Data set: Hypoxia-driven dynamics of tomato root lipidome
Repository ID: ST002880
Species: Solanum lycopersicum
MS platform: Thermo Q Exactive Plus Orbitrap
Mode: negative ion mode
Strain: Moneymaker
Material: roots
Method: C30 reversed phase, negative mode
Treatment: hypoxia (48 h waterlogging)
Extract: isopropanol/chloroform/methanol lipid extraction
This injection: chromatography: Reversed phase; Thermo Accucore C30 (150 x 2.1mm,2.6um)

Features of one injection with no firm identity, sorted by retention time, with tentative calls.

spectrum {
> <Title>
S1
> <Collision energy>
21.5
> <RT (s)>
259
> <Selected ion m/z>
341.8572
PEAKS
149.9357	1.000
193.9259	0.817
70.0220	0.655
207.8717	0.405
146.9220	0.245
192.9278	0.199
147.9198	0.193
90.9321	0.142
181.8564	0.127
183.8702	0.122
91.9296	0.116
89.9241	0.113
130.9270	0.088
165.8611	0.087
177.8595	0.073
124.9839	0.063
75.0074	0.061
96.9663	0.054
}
Reads as inorganic or metal-containing ion.

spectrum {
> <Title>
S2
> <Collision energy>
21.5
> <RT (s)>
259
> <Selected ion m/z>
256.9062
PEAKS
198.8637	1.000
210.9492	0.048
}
Reads as inorganic or metal-containing ion. This scan alone may not settle the call.

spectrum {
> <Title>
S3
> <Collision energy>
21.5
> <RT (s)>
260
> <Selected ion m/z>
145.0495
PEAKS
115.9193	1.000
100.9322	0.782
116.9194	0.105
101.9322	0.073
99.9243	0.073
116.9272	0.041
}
Reads as inorganic or metal-containing ion. The spectrum may be mixed.

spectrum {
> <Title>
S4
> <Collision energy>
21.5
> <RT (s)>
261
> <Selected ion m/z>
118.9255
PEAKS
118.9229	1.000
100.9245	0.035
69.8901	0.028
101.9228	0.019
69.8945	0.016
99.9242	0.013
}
Reads as inorganic or metal-containing ion.

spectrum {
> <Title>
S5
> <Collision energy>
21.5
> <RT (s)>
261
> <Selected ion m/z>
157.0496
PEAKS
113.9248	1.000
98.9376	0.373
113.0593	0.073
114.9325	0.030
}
Reads as inorganic or metal-containing ion. The spectrum may be mixed.

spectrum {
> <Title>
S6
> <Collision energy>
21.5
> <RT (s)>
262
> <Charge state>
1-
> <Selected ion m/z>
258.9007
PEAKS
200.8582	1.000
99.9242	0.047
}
Reads as inorganic or metal-containing ion. This scan alone may not settle the call.

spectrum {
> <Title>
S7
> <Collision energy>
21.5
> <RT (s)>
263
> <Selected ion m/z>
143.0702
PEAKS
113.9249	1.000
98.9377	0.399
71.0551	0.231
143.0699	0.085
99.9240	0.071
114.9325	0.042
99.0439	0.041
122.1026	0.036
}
Reads as inorganic or metal-containing ion. The spectrum may be mixed.

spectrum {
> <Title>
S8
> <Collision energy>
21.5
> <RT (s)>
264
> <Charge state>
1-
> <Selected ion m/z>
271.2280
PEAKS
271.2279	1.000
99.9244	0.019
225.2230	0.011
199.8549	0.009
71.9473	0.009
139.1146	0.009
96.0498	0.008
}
Neutral losses: CH2O2 to 225.2230. Ion formula probably C16H31O3-.
